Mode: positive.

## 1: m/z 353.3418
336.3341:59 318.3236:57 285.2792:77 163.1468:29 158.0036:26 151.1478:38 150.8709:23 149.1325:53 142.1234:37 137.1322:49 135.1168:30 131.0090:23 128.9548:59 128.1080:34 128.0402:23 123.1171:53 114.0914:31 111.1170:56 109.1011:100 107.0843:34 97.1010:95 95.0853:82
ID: Best ion formula, uncertain: C23H45O2+. Estimated probability 0.73. Observed at 43.6 min.
Peak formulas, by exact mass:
  285.2792 C18H37O2+
  151.1478 C11H19+
  149.1325 C11H17+
  137.1322 C10H17+
  135.1168 C10H15+
  123.1171 C9H15+
  111.1170 C8H15+
  109.1011 C8H13+
  97.1010 C7H13+
  95.0853 C7H11+

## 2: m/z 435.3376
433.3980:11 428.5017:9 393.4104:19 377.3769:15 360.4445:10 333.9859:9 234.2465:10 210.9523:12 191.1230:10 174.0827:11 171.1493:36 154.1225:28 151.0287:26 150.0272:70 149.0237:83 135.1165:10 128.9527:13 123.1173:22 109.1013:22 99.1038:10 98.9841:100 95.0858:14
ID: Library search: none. No formula scored well. Fragments with one fitting formula: 171.1493 C9H19N2O+, 135.1165 C10H15+, 123.1173 C9H15+, 109.1013 C8H13+, 95.0858 C7H11+. Observed at 42.6 min.

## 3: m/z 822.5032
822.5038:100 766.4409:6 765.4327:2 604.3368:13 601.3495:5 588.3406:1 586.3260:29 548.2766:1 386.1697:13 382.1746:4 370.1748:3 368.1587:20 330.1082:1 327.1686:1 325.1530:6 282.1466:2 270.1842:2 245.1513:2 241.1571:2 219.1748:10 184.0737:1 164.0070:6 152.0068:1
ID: Likely formula C48H69N3O7 ([M+Na]+, ion C48H69N3NaO7+). Estimated probability 0.89. Observed at 42.4 min.
Peak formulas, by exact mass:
  822.5038 precursor
  766.4409 C44H61N3NaO7+
  588.3406 C33H47N3NaO5+
  386.1697 C18H25N3NaO5+
  382.1746 C19H25N3NaO4+
  370.1748 C18H25N3NaO4+
  368.1587 C18H23N3NaO4+
  325.1530 C17H22N2NaO3+
  282.1466 C16H21NNaO2+
  270.1842 C16H25NNaO+
  245.1513 C14H22NaO2+
  241.1571 C15H22NaO+
  219.1748 C15H23O+
  164.0070 C4H3N3NaO3+
Possible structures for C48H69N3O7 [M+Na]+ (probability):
  CC(C)(C)c1cc(Cn2c(=O)n(Cc3cc(C(C)(C)C)c(O)c(C(C)(C)C)c3)c(=O)n(Cc3cc(C(C)(C)C)c(O)c(C(C)(C)CO)c3)c2=O)cc(C(C)(C)C)c1O (in silico): 7%
  CC(C)(C)c1cc(Cn2c(=O)n(Cc3cc(C(C)(C)C)c(O)c(C(C)(C)C)c3)c(=O)n(C(O)c3cc(C(C)(C)C)c(O)c(C(C)(C)C)c3)c2=O)cc(C(C)(C)C)c1O (in silico): 4%
  CC(C)(C)c1cc(Cn2c(=O)n(Cc3cc(C(C)(C)C)c(O)c(C(C)(C)C)c3)c(=O)n(Cc3cc(C(C)(C)C)c(O)c(C(C)(C)C)c3O)c2=O)cc(C(C)(C)C)c1O (in silico): 4%
  none of these: 85%

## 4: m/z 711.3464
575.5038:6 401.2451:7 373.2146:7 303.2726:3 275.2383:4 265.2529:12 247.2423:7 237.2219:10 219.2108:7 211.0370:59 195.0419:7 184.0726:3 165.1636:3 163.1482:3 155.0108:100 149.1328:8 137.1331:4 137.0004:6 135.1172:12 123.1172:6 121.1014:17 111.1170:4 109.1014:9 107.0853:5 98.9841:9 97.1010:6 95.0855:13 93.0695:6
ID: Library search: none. Tentative formulas, best first: C36H52N2NaO11+ (score 0.12, explains 96%). Fragments with one fitting formula: 149.1328 C11H17+, 135.1172 C10H15+, 123.1172 C9H15+, 121.1014 C9H13+, 109.1014 C8H13+, 97.1010 C7H13+, 95.0855 C7H11+, 93.0695 C7H9+. Observed at 43.9 min.

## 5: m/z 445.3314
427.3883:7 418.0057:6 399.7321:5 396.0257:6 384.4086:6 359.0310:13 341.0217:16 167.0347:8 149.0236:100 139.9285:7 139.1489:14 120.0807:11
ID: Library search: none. Tentative formulas, best first: C28H45O4+ (score 0.45, explains 39%). Fragments with one fitting formula: 139.1489 C10H19+, 120.0807 C8H10N+. Observed at 43.8 min.

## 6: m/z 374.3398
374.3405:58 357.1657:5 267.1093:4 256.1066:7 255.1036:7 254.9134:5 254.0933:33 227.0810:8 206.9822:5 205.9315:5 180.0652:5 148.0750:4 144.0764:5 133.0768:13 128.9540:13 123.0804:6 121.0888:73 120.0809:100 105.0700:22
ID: Composition C23H45NNaO+; not identified further. This ion alone may not settle the call. Observed at 42.2 min.

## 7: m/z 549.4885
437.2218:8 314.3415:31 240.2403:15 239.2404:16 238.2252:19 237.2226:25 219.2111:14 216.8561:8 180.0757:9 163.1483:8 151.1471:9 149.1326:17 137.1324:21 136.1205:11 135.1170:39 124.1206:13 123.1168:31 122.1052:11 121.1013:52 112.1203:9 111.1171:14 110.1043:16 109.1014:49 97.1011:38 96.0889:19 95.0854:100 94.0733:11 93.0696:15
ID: Likely formula C35H66O5 ([M+H-H2O]+, ion C35H65O4+). Estimated probability 0.87. Observed at 42.4 min.
Peak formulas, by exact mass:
  237.2226 C16H29O+
  219.2111 C16H27+
  163.1483 C12H19+
  149.1326 C11H17+
  137.1324 C10H17+
  135.1170 C10H15+
  123.1168 C9H15+
  121.1013 C9H13+
  111.1171 C8H15+
  109.1014 C8H13+
  97.1011 C7H13+
  95.0854 C7H11+
  93.0696 C7H9+

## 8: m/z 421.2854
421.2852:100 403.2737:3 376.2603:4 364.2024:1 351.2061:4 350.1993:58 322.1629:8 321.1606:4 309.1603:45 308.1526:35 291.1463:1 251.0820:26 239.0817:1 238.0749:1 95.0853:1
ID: [M+H]+ of C27H36N2O2; a weak lead is 1-(2-ethylhexylamino)-4-(pentylamino)anthracene-9,10-dione, CCCCCNc1ccc(NCC(CC)CCCC)c2c1C(=O)c1ccccc1C2=O or something close to it. Class: Anthracenes. Estimated probability 0.52. Observed at 43.0 min.
Peak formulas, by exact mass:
  421.2852 precursor
  403.2737 C27H35N2O+
  351.2061 C22H27N2O2+
  350.1993 C22H26N2O2+•
  321.1606 C20H21N2O2+
  309.1603 C19H21N2O2+
  308.1526 C19H20N2O2+•
  251.0820 C15H11N2O2+
Possible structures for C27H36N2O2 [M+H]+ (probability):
  CCCCCCCCNc1ccc(NCCCCC)c2c1C(=O)c1ccccc1C2=O (in silico): 14%
  1-(2-ethylhexylamino)-4-(pentylamino)anthracene-9,10-dione, CCCCCNc1ccc(NCC(CC)CCCC)c2c1C(=O)c1ccccc1C2=O: 6%
  CCCCC(CC)CNc1ccc(NCCC(C)C)c2c1C(=O)c1ccccc1C2=O: 4%
  none of these: 76%

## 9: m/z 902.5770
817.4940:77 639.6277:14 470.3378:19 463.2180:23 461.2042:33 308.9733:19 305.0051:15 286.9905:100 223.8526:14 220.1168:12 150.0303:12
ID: Best ion formula, uncertain: C47H85NO13P+. This ion alone may not settle the call. Observed at 45.0 min.

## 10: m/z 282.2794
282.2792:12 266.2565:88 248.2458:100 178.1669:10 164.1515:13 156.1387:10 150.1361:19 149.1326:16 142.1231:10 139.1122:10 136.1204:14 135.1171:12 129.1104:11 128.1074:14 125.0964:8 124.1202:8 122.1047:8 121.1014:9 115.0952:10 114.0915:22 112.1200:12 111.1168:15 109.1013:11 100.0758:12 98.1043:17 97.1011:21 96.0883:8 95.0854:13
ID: Composition C18H36NO+; not identified further. Some main peaks are unassigned, so the spectrum may be mixed. Observed at 42.5 min.

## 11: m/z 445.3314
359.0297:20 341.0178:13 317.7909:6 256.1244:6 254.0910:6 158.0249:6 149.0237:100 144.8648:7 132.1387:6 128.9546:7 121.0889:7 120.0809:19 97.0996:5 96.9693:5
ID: Reads as siloxane background ion. This scan alone may not settle the call. Estimated probability 0.93. Observed at 42.9 min.

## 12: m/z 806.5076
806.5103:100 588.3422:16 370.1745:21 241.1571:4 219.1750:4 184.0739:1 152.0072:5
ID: [M+Na]+ of C48H69N3O6; a weak lead is CC(C)Cc1cc(Cn2c(=O)n(Cc3cc(CC(C)C)c(O)c(C(C)(C)C)c3)c(=O)n(Cc3cc(CC(C)C)c(O)c(C(C)(C)C)c3)c2=O)cc(C(C)(C)C)c1O or something close to it. Class: Benzene and substituted derivatives. Estimated probability 0.51. Observed at 45.5 min.
Peak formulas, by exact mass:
  806.5103 precursor
  370.1745 C18H25N3NaO4+
  241.1571 C15H22NaO+
  219.1750 C15H23O+
  152.0072 C3H3N3NaO3+
Possible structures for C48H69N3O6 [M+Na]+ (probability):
  Irganox 3114, CC(C)(C)c1cc(Cn2c(=O)n(Cc3cc(C(C)(C)C)c(O)c(C(C)(C)C)c3)c(=O)n(Cc3cc(C(C)(C)C)c(O)c(C(C)(C)C)c3)c2=O)cc(C(C)(C)C)c1O: 30%
  CC(C)Cc1cc(Cn2c(=O)n(Cc3cc(CC(C)C)c(O)c(C(C)(C)C)c3)c(=O)n(Cc3cc(CC(C)C)c(O)c(C(C)(C)C)c3)c2=O)cc(C(C)(C)C)c1O: 3%
  none of these: 67%

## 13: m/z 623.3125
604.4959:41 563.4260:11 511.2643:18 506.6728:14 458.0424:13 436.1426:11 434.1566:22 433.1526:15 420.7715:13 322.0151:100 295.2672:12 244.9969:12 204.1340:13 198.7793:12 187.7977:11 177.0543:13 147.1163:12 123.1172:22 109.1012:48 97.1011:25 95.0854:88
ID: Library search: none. No formula scored well. Fragments with one fitting formula: 123.1172 C9H15+, 109.1012 C8H13+, 97.1011 C7H13+, 95.0854 C7H11+. Observed at 45.9 min.

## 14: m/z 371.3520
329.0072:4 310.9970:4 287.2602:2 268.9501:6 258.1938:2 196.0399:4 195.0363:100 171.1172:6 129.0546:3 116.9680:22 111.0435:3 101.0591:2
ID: Best ion formula, uncertain: C23H47O3+. This ion alone may not settle the call. Some main peaks are unassigned, so the spectrum may be mixed. Observed at 45.3 min.

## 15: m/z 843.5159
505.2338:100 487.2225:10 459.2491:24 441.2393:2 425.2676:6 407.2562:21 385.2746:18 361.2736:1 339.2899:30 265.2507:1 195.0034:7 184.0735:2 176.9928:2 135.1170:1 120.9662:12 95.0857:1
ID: Best ion formula, uncertain: C46H77NaO10P+. Observed at 42.2 min.
Peak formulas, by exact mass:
  487.2225 C25H37NaO6P+
  459.2491 C21H41NaO7P+
  385.2746 C25H37O3+
  339.2899 C21H39O3+
  195.0034 C3H9NaO6P+

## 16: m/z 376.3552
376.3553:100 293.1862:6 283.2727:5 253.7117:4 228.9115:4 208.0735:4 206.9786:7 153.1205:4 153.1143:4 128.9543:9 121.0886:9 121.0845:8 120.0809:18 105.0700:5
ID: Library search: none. No formula scored well. Fragments with one fitting formula: 120.0809 C8H10N+, 105.0700 C8H9+. Commonly read as 120.0809 (phenylalanine immonium), though other structures fit. Observed at 42.9 min.

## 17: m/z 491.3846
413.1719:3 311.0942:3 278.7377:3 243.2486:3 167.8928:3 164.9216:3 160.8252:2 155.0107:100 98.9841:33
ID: Best ion formula, uncertain: C29H51N2O4+. This scan alone may not settle the call. Some main peaks are unassigned, so the spectrum may be mixed. Observed at 44.0 min.

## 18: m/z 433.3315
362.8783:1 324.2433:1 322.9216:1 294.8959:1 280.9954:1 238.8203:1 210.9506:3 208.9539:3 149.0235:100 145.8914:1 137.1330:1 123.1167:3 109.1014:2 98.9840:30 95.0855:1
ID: Best ion formula, uncertain: C27H45O4+. Estimated probability 0.58. Observed at 45.4 min.
Peak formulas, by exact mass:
  149.0235 C8H5O3+
Possible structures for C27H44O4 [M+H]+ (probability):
  2-O-decyl 1-O-nonyl benzene-1,2-dicarboxylate, CCCCCCCCCCOC(=O)c1ccccc1C(=O)OCCCCCCCCC: 16%
  none of these: 84%

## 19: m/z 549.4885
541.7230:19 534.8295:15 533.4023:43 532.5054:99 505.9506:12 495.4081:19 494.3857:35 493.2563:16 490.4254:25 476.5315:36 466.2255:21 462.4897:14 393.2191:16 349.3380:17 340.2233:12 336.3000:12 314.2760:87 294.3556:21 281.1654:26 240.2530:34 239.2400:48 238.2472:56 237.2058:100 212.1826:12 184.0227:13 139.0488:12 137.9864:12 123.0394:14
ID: Composition C35H65O4+; not identified further. This scan alone may not settle the call. Some main peaks are unassigned, so the spectrum may be mixed. Observed at 42.4 min.

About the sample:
Organism: Homo sapiens
Acquired on: LTQ Orbitrap Velos
Preparation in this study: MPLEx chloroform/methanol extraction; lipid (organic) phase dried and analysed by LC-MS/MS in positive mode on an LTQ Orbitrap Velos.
Material: Calu-3 2B4 cells
Time: 24 hours
Treatment: MERS-CoV delta16 mutant infection
Method: lipidomics, positive mode
Dataset: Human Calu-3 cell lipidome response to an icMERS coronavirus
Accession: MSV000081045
